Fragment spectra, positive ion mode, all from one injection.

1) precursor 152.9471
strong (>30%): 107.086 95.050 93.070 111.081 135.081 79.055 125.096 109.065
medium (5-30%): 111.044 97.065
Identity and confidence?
No confident formula. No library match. Observed at 2.1 min.

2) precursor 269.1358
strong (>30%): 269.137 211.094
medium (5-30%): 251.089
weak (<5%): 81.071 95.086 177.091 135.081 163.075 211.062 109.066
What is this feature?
Likely formula C12H22O5 ([M+Na]+, ion C12H22NaO5+). Estimated probability 0.85. Observed at 2.3 min.
Peak formulas, by exact mass: 81.071 = C6H9+; 95.086 = C7H11+; 109.066 = C7H9O+; 135.081 = C9H11O+; 163.075 = C10H11O2+; 177.091 = C11H13O2+; 211.094 = C9H16NaO4+; 269.137 = precursor

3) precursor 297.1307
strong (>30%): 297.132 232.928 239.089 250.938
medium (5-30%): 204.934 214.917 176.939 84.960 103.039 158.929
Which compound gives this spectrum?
Reads as inorganic or metal-containing ion. Estimated probability 0.80. Observed at 2.4 min.

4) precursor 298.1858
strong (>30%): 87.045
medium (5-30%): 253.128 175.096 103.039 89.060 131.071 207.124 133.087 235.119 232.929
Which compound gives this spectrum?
Likely formula C12H24O7 ([M+NH4]+, ion C12H28NO7+). Estimated probability 0.89. Observed at 2.4 min.
Structure candidates for C12H24O7 [M+NH4]+, most likely first: CCOC(=O)COCCOCCOCCOCCO (48%); other (52%)
Peak formulas, by exact mass: 87.045 = C4H7O2+; 89.060 = C4H9O2+; 103.039 = C4H7O3+; 131.071 = C6H11O3+; 133.087 = C6H13O3+; 207.124 = C9H19O5+; 235.119 = C10H19O6+

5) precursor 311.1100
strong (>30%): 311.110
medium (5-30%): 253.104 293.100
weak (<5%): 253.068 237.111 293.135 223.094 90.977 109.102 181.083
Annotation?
Tentative composition C13H20NaO7+. Observed at 2.6 min.

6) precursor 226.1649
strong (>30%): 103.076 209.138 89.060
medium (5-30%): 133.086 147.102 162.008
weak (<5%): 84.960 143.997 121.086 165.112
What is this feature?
[M+NH4]+ of C9H20O5, probably COCCOCCOCCOCCO. Class: Organooxygen compounds. Estimated probability 0.81. Observed at 2.8 min.
Structure candidates for C9H20O5 [M+NH4]+, most likely first: COCCOCCOCCOCCO (81%); other (19%)
Peak formulas, by exact mass: 89.060 = C4H9O2+; 103.076 = C5H11O2+; 133.086 = C6H13O3+; 147.102 = C7H15O3+; 209.138 = C9H21O5+

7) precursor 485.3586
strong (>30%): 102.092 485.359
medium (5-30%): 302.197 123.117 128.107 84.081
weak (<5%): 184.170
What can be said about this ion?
[M+H]+ of C26H48N2O6, probably CC1(C)CC(OC(=O)CCC(=O)OC2CC(C)(C)N(CCO)C(C)(C)C2)CC(C)(C)N1CCO. Class: Piperidines. Estimated probability 0.72. Observed at 2.8 min.
Structure candidates for C26H48N2O6 [M+H]+, most likely first: CC1(C)CC(OC(=O)CCC(=O)OC2CC(C)(C)N(CCO)C(C)(C)C2)CC(C)(C)N1CCO (72%); CCON1C(C)(C)CC(OC(=O)CCC(=O)OC2CC(C)(C)N(OCC)C(C)(C)C2)CC1(C)C (4%); other (24%)
Peak formulas, by exact mass: 84.081 = C5H10N+ tetrahydropyridinium (piperidine type); 102.092 = C5H12NO+; 123.117 = C9H15+; 128.107 = C7H14NO+; 302.197 = C15H28NO5+; 485.359 = precursor

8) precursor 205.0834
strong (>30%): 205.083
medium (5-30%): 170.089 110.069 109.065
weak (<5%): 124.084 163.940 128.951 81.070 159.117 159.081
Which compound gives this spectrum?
The ion is C10H14NaO3+. This ion alone may not settle the call. Observed at 2.9 min.

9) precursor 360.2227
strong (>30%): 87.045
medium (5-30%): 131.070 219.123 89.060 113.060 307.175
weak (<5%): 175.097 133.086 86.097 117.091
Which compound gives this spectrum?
Tentative composition C14H34NO9+. This ion alone may not settle the call. Estimated probability 0.51. Observed at 2.9 min.
Peak formulas, by exact mass: 87.045 = C4H7O2+; 89.060 = C4H9O2+; 113.060 = C6H9O2+; 131.070 = C6H11O3+; 175.097 = C8H15O4+

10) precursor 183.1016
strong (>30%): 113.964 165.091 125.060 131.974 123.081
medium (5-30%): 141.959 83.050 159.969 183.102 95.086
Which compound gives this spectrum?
Likely formula C10H14O3 ([M+H]+, ion C10H15O3+). Estimated probability 0.78. Observed at 3.0 min.
Peak formulas, by exact mass: 83.050 = C5H7O+; 95.086 = C7H11+; 123.081 = C8H11O+; 125.060 = C7H9O2+; 165.091 = C10H13O2+; 183.102 = precursor

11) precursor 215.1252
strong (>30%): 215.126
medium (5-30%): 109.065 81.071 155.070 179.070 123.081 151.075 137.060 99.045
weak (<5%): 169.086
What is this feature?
Likely formula C9H20O4 ([M+Na]+, ion C9H20NaO4+). This ion alone may not settle the call. Estimated probability 0.77. Observed at 3.0 min.
Peak formulas, by exact mass: 81.071 = C6H9+; 99.045 = C5H7O2+; 109.065 = C7H9O+; 123.081 = C8H11O+; 215.126 = precursor

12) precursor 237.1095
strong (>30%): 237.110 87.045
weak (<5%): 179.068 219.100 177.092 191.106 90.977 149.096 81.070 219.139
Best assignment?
Likely formula C11H18O4 ([M+Na]+, ion C11H18NaO4+). Estimated probability 0.77. Observed at 3.1 min.
Peak formulas, by exact mass: 87.045 = C4H7O2+; 179.068 = C8H12NaO3+; 219.100 = C11H16NaO3+; 237.110 = precursor

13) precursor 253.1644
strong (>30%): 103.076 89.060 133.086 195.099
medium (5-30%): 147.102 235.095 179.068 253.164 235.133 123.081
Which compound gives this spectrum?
[M+H]+ of C11H24O6; a weak lead is 2,5,8,11,14-Pentaoxahexadecan-16-ol, COCCOCCOCCOCCOCCO or something close to it. A better scan would help confirm this. Estimated probability 0.52. Observed at 3.1 min.
Structure candidates for C11H24O6 [M+H]+, most likely first: 2,5,8,11,14-Pentaoxahexadecan-16-ol, COCCOCCOCCOCCOCCO (10%); other (90%)
Peak formulas, by exact mass: 89.060 = C4H9O2+; 103.076 = C5H11O2+; 123.081 = C8H11O+; 133.086 = C6H13O3+; 147.102 = C7H15O3+; 253.164 = precursor

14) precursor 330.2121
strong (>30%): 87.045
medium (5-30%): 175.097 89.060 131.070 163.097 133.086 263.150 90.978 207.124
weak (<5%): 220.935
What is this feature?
By mass alone: 133.086 C6H13O3+, 89.060 C4H9O2+, 87.045 C4H7O2+. No confident formula. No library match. Observed at 3.1 min.

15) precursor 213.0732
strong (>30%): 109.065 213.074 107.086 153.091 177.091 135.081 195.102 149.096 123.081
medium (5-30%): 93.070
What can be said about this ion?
Likely formula C8H14O5 ([M+Na]+, ion C8H14NaO5+). Estimated probability 0.78. Observed at 3.2 min.
Peak formulas, by exact mass: 93.070 = C7H9+; 109.065 = C7H9O+; 213.074 = precursor

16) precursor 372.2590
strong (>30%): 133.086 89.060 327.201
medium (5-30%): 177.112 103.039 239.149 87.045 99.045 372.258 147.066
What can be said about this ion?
Likely formula C16H34O8 ([M+NH4]+, ion C16H38NO8+). Class: Organooxygen compounds. Estimated probability 0.86. Observed at 3.2 min.
Structure candidates for C16H34O8 [M+NH4]+, most likely first: CCOCCOCCOCCOCCOCCOCCOCCO (30%); CCC(O)COCCOCCOCCOCCOCCOCCO (5%); other (65%)
Peak formulas, by exact mass: 87.045 = C4H7O2+; 89.060 = C4H9O2+; 99.045 = C5H7O2+; 103.039 = C4H7O3+; 133.086 = C6H13O3+; 147.066 = C6H11O4+; 177.112 = C8H17O4+; 239.149 = C10H23O6+; 372.258 = precursor

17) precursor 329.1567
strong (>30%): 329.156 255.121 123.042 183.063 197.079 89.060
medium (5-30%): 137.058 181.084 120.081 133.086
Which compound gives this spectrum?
By mass alone: 133.086 C6H13O3+, 120.081 C8H10N+, 89.060 C4H9O2+. Commonly read as 133.086 (polyethylene glycol unit), 120.081 (phenylalanine immonium), 89.060 (polyethylene glycol unit), though other structures fit. No confident formula. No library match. Observed at 3.3 min.

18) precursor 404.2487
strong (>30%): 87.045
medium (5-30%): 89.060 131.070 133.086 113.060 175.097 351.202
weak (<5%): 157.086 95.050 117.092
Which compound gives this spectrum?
By mass alone: 133.086 C6H13O3+, 131.070 C6H11O3+, 113.060 C6H9O2+, 89.060 C4H9O2+, 87.045 C4H7O2+. Commonly read as 89.060 (polyethylene glycol unit), though other structures fit. No confident formula. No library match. Observed at 3.3 min.

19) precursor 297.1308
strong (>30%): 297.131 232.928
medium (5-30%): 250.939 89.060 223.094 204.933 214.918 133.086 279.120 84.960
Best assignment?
Mass differences fit H2O to 279.120. By mass alone: 133.086 C6H13O3+, 89.060 C4H9O2+. Commonly read as 133.086 (polyethylene glycol unit), 89.060 (polyethylene glycol unit), though other structures fit. No confident formula. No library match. Observed at 3.4 min.

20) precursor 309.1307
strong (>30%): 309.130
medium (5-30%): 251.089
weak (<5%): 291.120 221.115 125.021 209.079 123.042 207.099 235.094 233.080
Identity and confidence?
Likely formula C14H22O6 ([M+Na]+, ion C14H22NaO6+). Estimated probability 0.84. Observed at 3.4 min.
Peak formulas, by exact mass: 123.042 = C5H8NaO2+; 125.021 = C4H6NaO3+; 207.099 = C10H16NaO3+; 209.079 = C9H14NaO4+; 233.080 = C11H14NaO4+; 251.089 = C11H16NaO5+; 291.120 = C14H20NaO5+; 309.130 = precursor

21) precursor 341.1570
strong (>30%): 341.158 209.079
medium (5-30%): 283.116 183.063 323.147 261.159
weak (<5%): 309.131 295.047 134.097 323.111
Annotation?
Tentative composition C15H26NaO7+. Estimated probability 0.63. Observed at 3.4 min.
Peak formulas, by exact mass: 183.063 = C7H12NaO4+; 209.079 = C9H14NaO4+; 283.116 = C12H20NaO6+; 323.147 = C15H24NaO6+; 341.158 = precursor

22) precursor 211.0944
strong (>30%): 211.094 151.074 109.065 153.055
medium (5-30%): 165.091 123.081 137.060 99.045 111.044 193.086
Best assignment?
Tentative composition C9H16NaO4+. The call may need more than this one scan. Estimated probability 0.75. Observed at 3.7 min.
Structure candidates for C9H16O4 [M+Na]+, most likely first: Azelaic acid, O=C(O)CCCCCCCC(=O)O (19%); Eucommiol, OCCC1C(CO)=C(CO)CC1O (3%); other (78%)
Peak formulas, by exact mass: 99.045 = C5H7O2+; 109.065 = C7H9O+; 111.044 = C6H7O2+; 123.081 = C8H11O+; 137.060 = C8H9O2+; 151.074 = C7H12NaO2+; 211.094 = precursor

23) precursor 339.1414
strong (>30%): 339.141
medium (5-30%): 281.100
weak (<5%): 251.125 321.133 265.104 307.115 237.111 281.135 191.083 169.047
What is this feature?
Tentative composition C15H24NaO7+. Estimated probability 0.81. Observed at 3.8 min.
Peak formulas, by exact mass: 169.047 = C6H10NaO4+; 237.111 = C11H18NaO4+; 251.125 = C12H20NaO4+; 281.100 = C12H18NaO6+; 307.115 = C14H20NaO6+; 321.133 = C15H22NaO6+; 339.141 = precursor

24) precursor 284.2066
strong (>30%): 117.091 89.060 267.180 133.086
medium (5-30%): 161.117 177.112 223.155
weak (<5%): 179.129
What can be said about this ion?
Tentatively 3,6,9,12,15-Pentaoxaheptadecan-1-ol, CCOCCOCCOCCOCCOCCO (C12H26O6, [M+NH4]+). Class: Organooxygen compounds. Estimated probability 0.60. Observed at 3.9 min.
Structure candidates for C12H26O6 [M+NH4]+, most likely first: 3,6,9,12,15-Pentaoxaheptadecan-1-ol, CCOCCOCCOCCOCCOCCO (60%); other (40%)
Peak formulas, by exact mass: 89.060 = C4H9O2+; 117.091 = C6H13O2+; 133.086 = C6H13O3+; 223.155 = C10H23O5+

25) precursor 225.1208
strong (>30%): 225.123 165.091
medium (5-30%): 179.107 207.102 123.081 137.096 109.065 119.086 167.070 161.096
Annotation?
No confident formula. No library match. Observed at 4.1 min.

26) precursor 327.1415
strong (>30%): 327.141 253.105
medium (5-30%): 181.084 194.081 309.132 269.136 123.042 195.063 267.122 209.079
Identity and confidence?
Likely formula C14H24O7 ([M+Na]+, ion C14H24NaO7+). Estimated probability 0.90. Observed at 4.2 min.
Peak formulas, by exact mass: 123.042 = C5H8NaO2+; 181.084 = C8H14NaO3+; 195.063 = C8H12NaO4+; 209.079 = C9H14NaO4+; 253.105 = C11H18NaO5+; 267.122 = C12H20NaO5+; 269.136 = C12H22NaO5+; 309.132 = C14H22NaO6+; 327.141 = precursor

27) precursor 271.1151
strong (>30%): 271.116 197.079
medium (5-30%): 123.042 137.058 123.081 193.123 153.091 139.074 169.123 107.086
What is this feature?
Tentative composition C11H20NaO6+. Estimated probability 0.73. Observed at 4.3 min.
Peak formulas, by exact mass: 107.086 = C8H11+; 123.042 = C5H8NaO2+; 123.081 = C8H11O+; 137.058 = C6H10NaO2+; 139.074 = C6H12NaO2+; 153.091 = C9H13O2+; 169.123 = C10H17O2+; 197.079 = C8H14NaO4+; 271.116 = precursor

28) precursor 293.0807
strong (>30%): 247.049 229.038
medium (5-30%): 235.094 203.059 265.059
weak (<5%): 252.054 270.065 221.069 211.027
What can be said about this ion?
Reads as metal adduct ion. Estimated probability 0.62. Observed at 4.4 min.

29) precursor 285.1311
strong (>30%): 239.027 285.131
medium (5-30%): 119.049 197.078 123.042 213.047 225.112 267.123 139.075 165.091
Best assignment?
Tentative composition C12H22NaO6+. This ion alone may not settle the call. Observed at 4.4 min.

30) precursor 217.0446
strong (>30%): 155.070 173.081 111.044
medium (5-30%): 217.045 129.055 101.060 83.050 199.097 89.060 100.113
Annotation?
No confident formula. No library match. Observed at 4.4 min.

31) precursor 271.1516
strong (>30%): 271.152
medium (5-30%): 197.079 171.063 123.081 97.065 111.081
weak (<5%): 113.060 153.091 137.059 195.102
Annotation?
Formula candidates: C12H24NaO5+ 0.43. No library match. Observed at 4.5 min.

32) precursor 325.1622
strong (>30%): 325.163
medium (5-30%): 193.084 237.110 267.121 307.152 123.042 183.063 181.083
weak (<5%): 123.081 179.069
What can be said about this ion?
Likely formula C15H26O6 ([M+Na]+, ion C15H26NaO6+). Estimated probability 0.75. Observed at 4.6 min.
Peak formulas, by exact mass: 123.042 = C5H8NaO2+; 123.081 = C8H11O+; 179.069 = C8H12NaO3+; 181.083 = C8H14NaO3+; 183.063 = C7H12NaO4+; 193.084 = C9H14NaO3+; 237.110 = C11H18NaO4+; 267.121 = C12H20NaO5+; 307.152 = C15H24NaO5+; 325.163 = precursor

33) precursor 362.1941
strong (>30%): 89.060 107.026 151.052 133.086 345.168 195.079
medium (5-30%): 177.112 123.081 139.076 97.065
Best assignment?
Tentatively OCCOCCOCCOCCOCCOCCOCCCl (C14H29ClO7, [M+NH4]+). Class: Organooxygen compounds. A better scan would help confirm this. Estimated probability 0.53. Observed at 4.7 min.
Structure candidates for C14H29ClO7 [M+NH4]+, most likely first: OCCOCCOCCOCCOCCOCCOCCCl (53%); other (47%)
Peak formulas, by exact mass: 89.060 = C4H9O2+; 97.065 = C6H9O+; 107.026 = C4H8ClO+; 123.081 = C8H11O+; 133.086 = C6H13O3+; 139.076 = C8H11O2+; 151.052 = C6H12ClO2+; 177.112 = C8H17O4+; 195.079 = C8H16ClO3+; 345.168 = C14H30ClO7+

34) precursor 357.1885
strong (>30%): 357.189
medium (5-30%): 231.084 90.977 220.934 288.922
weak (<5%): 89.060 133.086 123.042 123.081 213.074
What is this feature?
Tentative composition C16H30NaO7+. This ion alone may not settle the call. Observed at 4.9 min.

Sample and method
MS platform: Q Exactive
Method: positive mode
Run type: blank
Project: Environmental Metabolomics from Red Tide, Spring 2020 at Scripps Pier (San Diego, Southern California), TOM + SSA
Repository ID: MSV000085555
